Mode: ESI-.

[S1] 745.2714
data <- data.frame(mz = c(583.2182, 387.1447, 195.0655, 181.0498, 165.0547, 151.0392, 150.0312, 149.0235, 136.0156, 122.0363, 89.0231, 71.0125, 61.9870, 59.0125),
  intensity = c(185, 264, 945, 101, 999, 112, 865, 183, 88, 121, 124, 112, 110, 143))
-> Fragments with one fitting formula: 150.0312 C6H4N3O2-, 122.0363 C5H4N3O-. Formula: undetermined. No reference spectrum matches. CE 27.5.

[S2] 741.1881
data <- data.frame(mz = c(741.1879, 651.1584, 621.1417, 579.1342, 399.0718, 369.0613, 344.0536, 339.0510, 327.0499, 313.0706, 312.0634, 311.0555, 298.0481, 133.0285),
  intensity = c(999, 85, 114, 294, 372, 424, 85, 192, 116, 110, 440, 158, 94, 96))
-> Ion C32H37O20-, likely [M-H]- of C32H38O20; structure open. CE 27.5.

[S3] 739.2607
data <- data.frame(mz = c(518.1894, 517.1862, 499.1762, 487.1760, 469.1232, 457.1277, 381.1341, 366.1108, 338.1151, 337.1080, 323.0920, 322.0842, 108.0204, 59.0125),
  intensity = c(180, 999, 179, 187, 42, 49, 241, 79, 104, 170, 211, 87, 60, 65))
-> Ion formula probably C38H43O15-. CE 27.5.

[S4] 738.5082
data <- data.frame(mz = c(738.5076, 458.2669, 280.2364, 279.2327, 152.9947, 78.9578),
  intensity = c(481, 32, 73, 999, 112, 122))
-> Ion C41H73NO8P-, likely [M-H]- of C41H74NO8P; structure open. Class: Glycerophospholipids. Estimated probability 1.00. CE 27.5.
Candidates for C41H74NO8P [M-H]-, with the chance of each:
  LNAPE 18:2/N-18:2, CCCCCC=CCC=CCCCCCCCC(=O)NCCOP(=O)(O)OCC(O)COC(=O)CCCCCCCC=CCC=CCCCCC: 0.30
  not listed: 0.70
Peak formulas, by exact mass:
  m/z 279.2327 C18H31O2-
  m/z 738.5076 C41H73NO8P- precursor

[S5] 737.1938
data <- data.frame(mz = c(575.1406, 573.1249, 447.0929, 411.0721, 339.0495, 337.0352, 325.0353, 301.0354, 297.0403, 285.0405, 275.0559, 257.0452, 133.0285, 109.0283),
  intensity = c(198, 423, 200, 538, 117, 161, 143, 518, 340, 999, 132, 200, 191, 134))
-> Ion formula probably C33H37O19-. Estimated probability 0.59. CE 27.5.
Peak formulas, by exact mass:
  m/z 257.0452 C14H9O5-
  m/z 275.0559 C14H11O6-
  m/z 285.0405 C15H9O6-
  m/z 297.0403 C16H9O6-
  m/z 301.0354 C15H9O7-
  m/z 325.0353 C17H9O7-
  m/z 411.0721 C21H15O9-
  m/z 447.0929 C21H19O11-
  m/z 573.1249 C27H25O14-
  m/z 575.1406 C27H27O14-

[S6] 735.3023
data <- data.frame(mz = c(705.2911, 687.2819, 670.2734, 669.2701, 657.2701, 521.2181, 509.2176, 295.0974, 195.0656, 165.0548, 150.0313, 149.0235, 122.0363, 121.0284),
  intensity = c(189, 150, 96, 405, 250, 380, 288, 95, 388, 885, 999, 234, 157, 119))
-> Fragments with one fitting formula: 150.0313 C6H4N3O2-, 122.0363 C5H4N3O-. Formula candidates: C33H47N6O11S-, score 0.08. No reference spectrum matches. CE 27.5.

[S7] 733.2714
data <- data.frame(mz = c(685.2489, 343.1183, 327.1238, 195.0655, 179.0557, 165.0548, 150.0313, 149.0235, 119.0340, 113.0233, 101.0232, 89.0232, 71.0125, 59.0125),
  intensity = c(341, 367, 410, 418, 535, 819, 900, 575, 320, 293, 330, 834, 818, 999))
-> Fragments with one fitting formula: 150.0313 C6H4N3O2-. Formula: undetermined. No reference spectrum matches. CE 27.5.

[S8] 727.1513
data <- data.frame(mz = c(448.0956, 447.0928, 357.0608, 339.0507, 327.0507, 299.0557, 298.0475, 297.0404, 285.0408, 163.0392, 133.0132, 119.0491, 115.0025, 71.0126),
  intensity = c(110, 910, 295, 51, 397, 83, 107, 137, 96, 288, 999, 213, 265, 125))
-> Ion C34H31O18-, likely [M-H]- of C34H32O18; structure open. CE 27.5.

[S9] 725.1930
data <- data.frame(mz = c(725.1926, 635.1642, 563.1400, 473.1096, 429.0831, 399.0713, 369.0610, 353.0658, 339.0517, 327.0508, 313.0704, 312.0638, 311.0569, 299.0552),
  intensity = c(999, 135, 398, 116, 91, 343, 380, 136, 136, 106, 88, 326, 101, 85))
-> Ion C32H37O19-, likely [M-H]- of C32H38O19; structure open. CE 27.5.

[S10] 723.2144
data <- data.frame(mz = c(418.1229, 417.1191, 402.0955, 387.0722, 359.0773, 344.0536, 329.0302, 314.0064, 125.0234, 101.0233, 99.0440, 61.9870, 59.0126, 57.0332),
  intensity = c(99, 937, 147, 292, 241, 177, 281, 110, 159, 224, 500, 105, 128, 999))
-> Ion formula C33H39O18-; adduct and structure open. CE 27.5.

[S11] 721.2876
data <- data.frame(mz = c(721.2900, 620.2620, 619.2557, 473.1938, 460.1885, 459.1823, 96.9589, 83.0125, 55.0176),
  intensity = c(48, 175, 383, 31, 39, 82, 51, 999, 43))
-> Formula candidates: C40H41N4O9-, score 0.34. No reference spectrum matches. CE 27.5.

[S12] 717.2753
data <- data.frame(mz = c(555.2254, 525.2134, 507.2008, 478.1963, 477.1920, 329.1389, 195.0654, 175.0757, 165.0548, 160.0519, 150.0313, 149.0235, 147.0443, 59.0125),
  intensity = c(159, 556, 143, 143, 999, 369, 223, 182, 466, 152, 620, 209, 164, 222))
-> Mass differences fit C6H10O5 to 555.2254. Fragments with one fitting formula: 150.0313 C6H4N3O2-. Formula: undetermined. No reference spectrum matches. CE 27.5.

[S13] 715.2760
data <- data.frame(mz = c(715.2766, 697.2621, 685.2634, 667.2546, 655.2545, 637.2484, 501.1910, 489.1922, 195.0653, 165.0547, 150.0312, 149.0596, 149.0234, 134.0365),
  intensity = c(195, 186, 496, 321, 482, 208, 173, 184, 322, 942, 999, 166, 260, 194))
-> Fragments with one fitting formula: 150.0312 C6H4N3O2-. Formula: undetermined. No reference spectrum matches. CE 27.5.

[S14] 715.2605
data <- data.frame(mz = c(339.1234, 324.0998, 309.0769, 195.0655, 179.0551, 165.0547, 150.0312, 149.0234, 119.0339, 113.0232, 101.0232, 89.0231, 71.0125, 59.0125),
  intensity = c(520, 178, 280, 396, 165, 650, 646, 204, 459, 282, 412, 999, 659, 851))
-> Fragments with one fitting formula: 150.0312 C6H4N3O2-. Formula: undetermined. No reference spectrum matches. CE 27.5.

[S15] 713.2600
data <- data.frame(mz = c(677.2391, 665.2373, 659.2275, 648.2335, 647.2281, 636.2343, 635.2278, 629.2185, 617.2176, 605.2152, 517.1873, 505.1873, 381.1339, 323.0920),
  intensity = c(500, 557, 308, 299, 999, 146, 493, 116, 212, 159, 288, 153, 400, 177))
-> Ion formula probably C40H41O12-. CE 27.5.

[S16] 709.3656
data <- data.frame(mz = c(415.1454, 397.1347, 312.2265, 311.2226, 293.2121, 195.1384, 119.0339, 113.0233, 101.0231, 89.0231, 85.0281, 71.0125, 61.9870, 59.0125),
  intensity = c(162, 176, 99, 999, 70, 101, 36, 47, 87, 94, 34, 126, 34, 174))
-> Ion formula probably C33H57O16-. Estimated probability 0.56. CE 27.5.
Peak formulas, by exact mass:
  m/z 293.2121 C18H29O3-
  m/z 311.2226 C18H31O4-
  m/z 415.1454 C15H27O13-

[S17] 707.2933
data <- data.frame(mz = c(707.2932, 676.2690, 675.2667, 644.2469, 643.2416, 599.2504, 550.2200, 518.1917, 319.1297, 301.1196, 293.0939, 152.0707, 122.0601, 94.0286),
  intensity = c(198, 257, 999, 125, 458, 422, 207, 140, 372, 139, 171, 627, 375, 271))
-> Ion C36H43N4O11-, likely [M-H]- of C36H44N4O11; structure open. Estimated probability 0.76. CE 27.5.
Peak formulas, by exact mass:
  m/z 122.0601 C5H6N4-•
  m/z 152.0707 C6H8N4O-•
  m/z 293.0939 C17H13N2O3-
  m/z 301.1196 C16H17N2O4-
  m/z 319.1297 C16H19N2O5-
  m/z 518.1917 C25H30N2O10-•
  m/z 550.2200 C29H32N3O8-
  m/z 599.2504 C32H39O11-
  m/z 643.2416 C34H35N4O9-
  m/z 675.2667 C35H39N4O10-
  m/z 707.2932 C36H43N4O11- precursor

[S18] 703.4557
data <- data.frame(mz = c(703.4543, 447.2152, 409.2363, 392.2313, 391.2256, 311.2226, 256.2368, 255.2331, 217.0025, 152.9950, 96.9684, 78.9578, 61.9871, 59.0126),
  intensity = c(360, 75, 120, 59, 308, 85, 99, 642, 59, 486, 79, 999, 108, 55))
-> Ion formula probably C37H68O10P-. CE 27.5.

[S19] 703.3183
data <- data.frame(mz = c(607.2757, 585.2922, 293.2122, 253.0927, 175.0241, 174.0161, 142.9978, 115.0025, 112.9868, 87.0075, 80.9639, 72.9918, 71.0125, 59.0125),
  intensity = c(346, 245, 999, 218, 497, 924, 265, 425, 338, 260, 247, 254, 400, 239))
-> Formula candidates: C34H47N4O12-, score 0.10. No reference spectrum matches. CE 27.5.

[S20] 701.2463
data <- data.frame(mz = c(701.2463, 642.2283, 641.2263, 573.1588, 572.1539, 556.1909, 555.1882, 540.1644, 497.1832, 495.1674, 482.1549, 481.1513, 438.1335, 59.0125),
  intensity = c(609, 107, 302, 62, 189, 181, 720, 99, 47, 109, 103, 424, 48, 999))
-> Mass differences fit C2H4O2 to 641.2263. Formula candidates: C33H38FN4O12-, score 0.81. Top candidate: [M-H]- of C33H39FN4O12. Under C33H38FN4O12-: assigned ions: 641.2263 C31H34FN4O10-, 572.1539 C26H26N3O12-, 438.1335 C19H21FN3O8-. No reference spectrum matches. CE 27.5.

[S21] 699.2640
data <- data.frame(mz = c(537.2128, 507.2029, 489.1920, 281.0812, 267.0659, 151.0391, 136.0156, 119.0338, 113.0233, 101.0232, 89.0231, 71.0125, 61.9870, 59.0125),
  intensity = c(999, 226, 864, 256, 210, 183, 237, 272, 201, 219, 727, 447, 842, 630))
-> Mass differences fit C6H10O5 to 537.2128. Formula: undetermined. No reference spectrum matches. CE 27.5.

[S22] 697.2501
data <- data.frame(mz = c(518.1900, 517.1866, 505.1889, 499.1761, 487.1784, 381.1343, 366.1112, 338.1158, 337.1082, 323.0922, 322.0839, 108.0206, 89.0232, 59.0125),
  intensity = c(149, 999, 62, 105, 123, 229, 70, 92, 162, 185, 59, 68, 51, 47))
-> Ion formula probably C36H41O14-. Estimated probability 0.61. CE 27.5.
Peak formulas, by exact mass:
  m/z 323.0922 C19H15O5-
  m/z 337.1082 C20H17O5-
  m/z 381.1343 C22H21O6-
  m/z 487.1784 C29H27O7-
  m/z 499.1761 C30H27O7-
  m/z 505.1889 C29H29O8-
  m/z 517.1866 C30H29O8-

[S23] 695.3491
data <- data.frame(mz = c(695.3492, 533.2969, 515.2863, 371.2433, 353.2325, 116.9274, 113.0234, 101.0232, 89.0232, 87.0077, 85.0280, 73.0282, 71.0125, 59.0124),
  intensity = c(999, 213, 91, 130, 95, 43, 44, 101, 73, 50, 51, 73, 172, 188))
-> Mass differences fit C6H10O5 to 533.2969, C6H12O6 to 515.2863. Formula: undetermined. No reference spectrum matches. CE 27.5.

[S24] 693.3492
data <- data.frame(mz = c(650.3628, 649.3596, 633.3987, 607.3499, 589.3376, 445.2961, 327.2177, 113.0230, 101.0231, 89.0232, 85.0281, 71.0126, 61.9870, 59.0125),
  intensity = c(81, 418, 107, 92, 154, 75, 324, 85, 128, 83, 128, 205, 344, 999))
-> Ion formula probably C36H53O13-. CE 27.5.

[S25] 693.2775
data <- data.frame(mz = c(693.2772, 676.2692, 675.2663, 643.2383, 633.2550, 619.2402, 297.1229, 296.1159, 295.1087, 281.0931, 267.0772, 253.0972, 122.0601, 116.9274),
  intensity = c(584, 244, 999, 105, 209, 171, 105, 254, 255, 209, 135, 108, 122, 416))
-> Ion formula C35H41N4O11-; adduct and structure open. CE 27.5.

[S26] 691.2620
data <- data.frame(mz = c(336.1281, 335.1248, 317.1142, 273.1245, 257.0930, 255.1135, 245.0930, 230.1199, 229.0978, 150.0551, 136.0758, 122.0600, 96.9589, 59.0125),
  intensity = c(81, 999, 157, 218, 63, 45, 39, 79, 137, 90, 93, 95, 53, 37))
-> Ion formula probably C35H39N4O11-. Estimated probability 0.51. CE 27.5.
Peak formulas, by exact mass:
  m/z 229.0978 C13H13N2O2-
  m/z 230.1199 C14H16NO2-
  m/z 255.1135 C15H15N2O2-
  m/z 257.0930 C14H13N2O3-
  m/z 273.1245 C15H17N2O3-
  m/z 317.1142 C16H17N2O5-
  m/z 335.1248 C16H19N2O6-

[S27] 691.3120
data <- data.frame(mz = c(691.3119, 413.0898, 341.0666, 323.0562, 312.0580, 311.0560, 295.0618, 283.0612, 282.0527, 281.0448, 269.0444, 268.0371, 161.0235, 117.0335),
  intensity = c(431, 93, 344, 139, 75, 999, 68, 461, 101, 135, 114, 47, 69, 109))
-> Ion formula probably C39H47O11-. Estimated probability 0.59. CE 27.5.
Peak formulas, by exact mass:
  m/z 283.0612 C16H11O5-
  m/z 295.0618 C17H11O5-
  m/z 311.0560 C17H11O6-
  m/z 323.0562 C18H11O6-
  m/z 341.0666 C18H13O7-
  m/z 413.0898 C21H17O9-
  m/z 691.3119 C39H47O11- precursor

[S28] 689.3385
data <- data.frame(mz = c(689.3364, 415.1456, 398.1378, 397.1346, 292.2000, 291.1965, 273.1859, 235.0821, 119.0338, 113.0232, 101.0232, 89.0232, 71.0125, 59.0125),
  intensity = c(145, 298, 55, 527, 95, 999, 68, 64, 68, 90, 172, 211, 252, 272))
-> Ion formula C33H53O15-; adduct and structure open. CE 27.5.

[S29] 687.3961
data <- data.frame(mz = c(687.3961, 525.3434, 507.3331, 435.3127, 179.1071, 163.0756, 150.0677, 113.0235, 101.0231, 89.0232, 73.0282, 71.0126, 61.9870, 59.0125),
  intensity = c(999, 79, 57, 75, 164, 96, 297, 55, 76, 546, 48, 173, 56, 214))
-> Mass differences fit C6H12O6 to 507.3331. Formula: undetermined. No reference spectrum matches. CE 27.5.

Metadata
Source given for the study: Passiflora edulis
Instrument: Q Exactive
Study: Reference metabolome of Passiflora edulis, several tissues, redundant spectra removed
